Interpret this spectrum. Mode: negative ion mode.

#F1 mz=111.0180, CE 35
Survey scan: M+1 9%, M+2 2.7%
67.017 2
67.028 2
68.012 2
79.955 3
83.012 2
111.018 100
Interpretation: Likely inorganic or metal-containing ion. This scan alone may not settle the call. It comes off at 3.8 min.

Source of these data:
Source: Mus musculus
MS platform: Thermo Q Exactive Orbitrap
Study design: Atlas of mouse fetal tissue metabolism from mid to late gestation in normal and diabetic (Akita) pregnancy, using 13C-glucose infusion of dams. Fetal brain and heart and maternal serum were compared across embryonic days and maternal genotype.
Run details: material: fetal brain; genotype: wild type dam; health: normal pregnancy (euglycemic); treatment: 13C-glucose infusion of dam for 3 hours; time: embryonic day 10
Data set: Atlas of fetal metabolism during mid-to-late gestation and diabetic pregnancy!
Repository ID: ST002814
